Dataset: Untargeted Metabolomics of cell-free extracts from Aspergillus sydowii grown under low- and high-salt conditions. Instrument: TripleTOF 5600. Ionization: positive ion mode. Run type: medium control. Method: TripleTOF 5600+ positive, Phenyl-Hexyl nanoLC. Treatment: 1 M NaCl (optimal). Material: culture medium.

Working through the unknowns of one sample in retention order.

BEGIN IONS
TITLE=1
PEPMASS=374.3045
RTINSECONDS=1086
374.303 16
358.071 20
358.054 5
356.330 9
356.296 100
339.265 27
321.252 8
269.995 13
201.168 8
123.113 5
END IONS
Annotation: Tentative composition C24H40NO2+.
Candidates, with the chance of each: CC(CCC(N)=O)C1CCC2C3CC=C4CC(O)CCC4(C)C3CCC12C as [M+H]+, p=0.30 | CC(CCC(N)=O)C1CCC2C3CCC4CC(O)CCC4(C)C3CC(O)C12C as [M+H-H2O]+, p=0.16 | something else, p=0.54

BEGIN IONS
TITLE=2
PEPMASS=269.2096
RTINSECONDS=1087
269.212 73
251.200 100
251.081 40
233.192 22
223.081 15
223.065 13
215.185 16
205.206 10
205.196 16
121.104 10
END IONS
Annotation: Peaks explained: 251.200 C16H27O2+, 233.192 C16H25O+, 205.196 C15H25+, 121.104 C9H13+. Tentative composition C16H29O3+.

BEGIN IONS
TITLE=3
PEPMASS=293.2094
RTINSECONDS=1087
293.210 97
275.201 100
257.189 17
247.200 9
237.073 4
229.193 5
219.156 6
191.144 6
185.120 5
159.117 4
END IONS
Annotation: C18H29O3+; most likely C18H28O3 as [M+H]+. No structure assigned.

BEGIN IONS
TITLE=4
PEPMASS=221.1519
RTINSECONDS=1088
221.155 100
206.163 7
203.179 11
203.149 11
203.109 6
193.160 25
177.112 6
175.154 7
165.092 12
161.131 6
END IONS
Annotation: Tentative composition C14H21O2+. This scan alone may not settle the call.

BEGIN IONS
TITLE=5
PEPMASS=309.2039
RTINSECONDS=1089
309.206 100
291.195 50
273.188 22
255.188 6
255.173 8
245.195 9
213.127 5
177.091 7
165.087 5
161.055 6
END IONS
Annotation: Fragments: 291.195 C18H27O3+, 273.188 C18H25O2+, 255.173 C18H23O+, 177.091 C11H13O2+. Tentative composition C18H29O4+.

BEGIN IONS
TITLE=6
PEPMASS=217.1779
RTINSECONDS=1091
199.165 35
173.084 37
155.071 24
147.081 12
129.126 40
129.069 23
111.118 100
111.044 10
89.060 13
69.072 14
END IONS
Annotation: Fragments: 111.118 C8H15+, 69.072 C5H9+. C12H25O3+; most likely C12H24O3 as [M+H]+. No structure assigned.

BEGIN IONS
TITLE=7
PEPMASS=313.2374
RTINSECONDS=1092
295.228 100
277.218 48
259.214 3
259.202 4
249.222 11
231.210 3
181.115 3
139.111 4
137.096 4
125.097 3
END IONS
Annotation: Tentative composition C18H33O4+. This ion alone may not settle the call.

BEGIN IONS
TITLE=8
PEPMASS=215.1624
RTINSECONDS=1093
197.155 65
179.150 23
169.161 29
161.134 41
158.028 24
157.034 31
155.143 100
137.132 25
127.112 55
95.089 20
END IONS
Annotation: Tentative composition C12H23O3+.

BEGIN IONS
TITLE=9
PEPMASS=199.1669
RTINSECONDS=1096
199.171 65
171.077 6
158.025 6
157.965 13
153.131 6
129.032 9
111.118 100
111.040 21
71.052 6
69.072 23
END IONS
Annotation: Tentative composition C12H23O2+. This scan alone may not settle the call.
Candidates, with the chance of each: 1-Octen-3-yl butyrate, C=CC(CCCCC)OC(=O)CCC as [M+H]+, p=0.09 | CC(C)C(=O)OCC(C)(C)C(O)C(C)C as [M+H-H2O]+, p=0.03 | something else, p=0.88

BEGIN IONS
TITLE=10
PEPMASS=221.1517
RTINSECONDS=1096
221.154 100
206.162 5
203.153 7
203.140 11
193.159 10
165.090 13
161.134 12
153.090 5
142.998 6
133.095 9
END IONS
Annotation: Tentative composition C14H21O2+.

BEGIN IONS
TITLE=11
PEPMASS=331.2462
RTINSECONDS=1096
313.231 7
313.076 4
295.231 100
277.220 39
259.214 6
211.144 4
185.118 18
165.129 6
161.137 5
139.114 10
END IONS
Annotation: Tentative composition C18H35O5+. This scan alone may not settle the call.

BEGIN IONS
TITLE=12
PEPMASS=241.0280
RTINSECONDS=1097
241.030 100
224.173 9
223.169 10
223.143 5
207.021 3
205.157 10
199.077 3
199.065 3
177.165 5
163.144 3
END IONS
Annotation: The ion is C12H10NaO2S+. This ion alone may not settle the call.

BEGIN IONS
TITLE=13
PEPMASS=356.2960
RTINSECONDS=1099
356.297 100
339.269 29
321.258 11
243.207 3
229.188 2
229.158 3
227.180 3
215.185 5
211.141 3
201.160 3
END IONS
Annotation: Tentative composition C24H38NO+.
Candidates for C24H41NO3 [M+H-2H2O]+, with the chance of each: CC(CCC(N)=O)C1CCC2C3CCC4CC(O)CCC4(C)C3CC(O)C12C, p=0.20 | something else, p=0.80

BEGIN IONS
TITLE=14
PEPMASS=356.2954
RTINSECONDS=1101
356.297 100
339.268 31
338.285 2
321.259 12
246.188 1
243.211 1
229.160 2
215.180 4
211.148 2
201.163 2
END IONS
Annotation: Tentative composition C24H38NO+.
Candidates for C24H41NO3 [M+H-2H2O]+, with the chance of each: CC(CCC(N)=O)C1CCC2C3CCC4CC(O)CCC4(C)C3CC(O)C12C, p=0.21 | something else, p=0.79

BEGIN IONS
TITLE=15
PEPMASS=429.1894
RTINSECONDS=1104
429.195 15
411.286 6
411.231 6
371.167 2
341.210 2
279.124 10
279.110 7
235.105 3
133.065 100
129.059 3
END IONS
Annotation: Tentative composition C24H29O7+.

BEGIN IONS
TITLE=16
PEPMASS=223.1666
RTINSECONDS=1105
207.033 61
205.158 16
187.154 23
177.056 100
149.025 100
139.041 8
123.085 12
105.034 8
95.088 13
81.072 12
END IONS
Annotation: Tentative composition C14H23O2+. This scan alone may not settle the call. Much of the strong signal is not assigned to this ion.

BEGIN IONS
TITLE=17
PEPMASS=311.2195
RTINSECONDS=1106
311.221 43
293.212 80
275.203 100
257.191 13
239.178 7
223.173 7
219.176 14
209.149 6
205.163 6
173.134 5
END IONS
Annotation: Peaks explained: 293.212 C18H29O3+, 275.203 C18H27O2+, 219.176 C15H23O+. C18H31O4+; most likely C18H30O4 as [M+H]+. No structure assigned.

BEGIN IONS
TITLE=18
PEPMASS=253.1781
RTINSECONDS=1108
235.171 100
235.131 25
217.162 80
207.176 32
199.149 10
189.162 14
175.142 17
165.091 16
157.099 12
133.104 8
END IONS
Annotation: Tentative composition C15H25O3+. This scan alone may not settle the call.

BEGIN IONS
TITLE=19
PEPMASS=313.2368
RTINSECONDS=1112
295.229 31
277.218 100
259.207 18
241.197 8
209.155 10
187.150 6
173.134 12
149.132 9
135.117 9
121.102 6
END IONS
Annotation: Tentative composition C18H33O4+. This scan alone may not settle the call.

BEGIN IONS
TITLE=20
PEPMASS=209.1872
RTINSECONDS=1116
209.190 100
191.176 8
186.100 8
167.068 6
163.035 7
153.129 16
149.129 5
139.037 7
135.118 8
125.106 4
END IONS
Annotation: Tentative composition C14H25O+. This scan alone may not settle the call.

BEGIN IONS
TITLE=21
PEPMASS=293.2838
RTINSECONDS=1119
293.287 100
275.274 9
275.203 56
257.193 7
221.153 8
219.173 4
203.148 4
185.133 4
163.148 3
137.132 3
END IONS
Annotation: Tentative composition C20H37O+. This scan alone may not settle the call.

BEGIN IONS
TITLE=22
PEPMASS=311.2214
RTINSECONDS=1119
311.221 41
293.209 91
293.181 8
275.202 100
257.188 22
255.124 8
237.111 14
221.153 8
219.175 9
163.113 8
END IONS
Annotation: C18H31O4+; most likely C18H30O4 as [M+H]+. No structure assigned.

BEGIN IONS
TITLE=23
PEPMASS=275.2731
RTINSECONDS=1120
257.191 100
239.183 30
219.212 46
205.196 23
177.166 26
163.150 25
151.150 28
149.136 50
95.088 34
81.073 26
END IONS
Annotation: Tentative composition C20H35+.

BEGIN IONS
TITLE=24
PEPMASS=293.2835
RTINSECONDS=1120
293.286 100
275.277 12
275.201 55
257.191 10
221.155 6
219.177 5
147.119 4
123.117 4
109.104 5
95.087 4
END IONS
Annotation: Tentative composition C20H37O+. This scan alone may not settle the call.

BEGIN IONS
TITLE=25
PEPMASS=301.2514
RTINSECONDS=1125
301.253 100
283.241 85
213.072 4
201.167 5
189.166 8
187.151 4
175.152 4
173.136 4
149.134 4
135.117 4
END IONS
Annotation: Main product ions: 283.241 C21H31+, 201.167 C15H21+, 189.166 C14H21+. Tentative composition C21H33O+.
Candidates for C21H32O [M+H]+, with the chance of each: 5alpha-Pregn-2-en-20-one, CC(=O)C1CCC2C3CCC4CC=CCC4(C)C3CCC12C, p=0.14 | CCC1CC2C3CCC(=O)C3(C)CCC2C2(C)CCCC=C12, p=0.09 | C=C(C)C1CCC(C)=CC1C1=CC=C(CCCCC)CC1O, p=0.08 | something else, p=0.69

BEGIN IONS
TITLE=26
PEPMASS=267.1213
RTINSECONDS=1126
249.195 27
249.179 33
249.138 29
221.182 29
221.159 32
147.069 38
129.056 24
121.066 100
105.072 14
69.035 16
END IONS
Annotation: Tentative composition C14H19O5+. This scan alone may not settle the call.

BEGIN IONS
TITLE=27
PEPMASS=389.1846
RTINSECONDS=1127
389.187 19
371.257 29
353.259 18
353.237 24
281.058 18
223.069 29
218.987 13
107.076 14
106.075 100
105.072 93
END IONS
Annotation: Tentative composition C22H27O6+. The selected precursor is its M+2 isotope peak.

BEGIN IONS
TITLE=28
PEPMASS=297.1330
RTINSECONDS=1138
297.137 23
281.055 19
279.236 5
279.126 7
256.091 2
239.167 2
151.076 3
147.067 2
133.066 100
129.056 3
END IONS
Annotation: Tentative composition C15H21O6+. May be an in-source fragment.

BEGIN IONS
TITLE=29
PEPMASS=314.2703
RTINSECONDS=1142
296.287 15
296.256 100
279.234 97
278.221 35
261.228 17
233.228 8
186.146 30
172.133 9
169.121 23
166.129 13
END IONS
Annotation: Tentative composition C18H36NO3+.

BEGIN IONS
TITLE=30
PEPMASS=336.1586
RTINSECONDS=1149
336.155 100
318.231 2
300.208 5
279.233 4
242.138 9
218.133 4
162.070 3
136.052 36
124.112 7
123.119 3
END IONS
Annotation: Main product ions: 242.138 C12H20NO4+, 218.133 C11H21ClNO+, 136.052 C5H11ClNO+, 124.112 C8H14N+. Tentative composition C15H27ClNO5+.
Candidates for C15H26ClNO5 [M+H]+, with the chance of each: CC1(C)CC(OC(=O)CCC(=O)O)CC(C)(C)N1OCCCl (in silico), p=0.15 | something else, p=0.85

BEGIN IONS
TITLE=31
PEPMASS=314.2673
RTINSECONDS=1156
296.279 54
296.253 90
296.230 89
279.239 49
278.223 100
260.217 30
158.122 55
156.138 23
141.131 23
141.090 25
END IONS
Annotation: Tentative composition C18H36NO3+. This scan alone may not settle the call.

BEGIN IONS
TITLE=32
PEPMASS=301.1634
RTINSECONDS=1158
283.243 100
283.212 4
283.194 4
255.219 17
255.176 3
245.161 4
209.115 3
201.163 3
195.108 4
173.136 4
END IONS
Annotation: Tentative composition C15H25O6+. This spectrum alone may not be enough to confirm it. Much of the strong signal is not assigned to this ion.

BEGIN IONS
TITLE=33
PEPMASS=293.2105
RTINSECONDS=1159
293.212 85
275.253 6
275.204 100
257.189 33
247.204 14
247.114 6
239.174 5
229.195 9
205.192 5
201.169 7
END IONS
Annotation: Peaks explained: 275.204 C18H27O2+, 257.189 C18H25O+, 229.195 C17H25+. C18H29O3+; most likely C18H28O3 as [M+H]+. No structure assigned.

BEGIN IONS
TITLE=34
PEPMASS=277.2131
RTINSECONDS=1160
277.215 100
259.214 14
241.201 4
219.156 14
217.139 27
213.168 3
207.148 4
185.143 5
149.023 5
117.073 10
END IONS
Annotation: Tentative composition C18H29O2+. This ion alone may not settle the call.
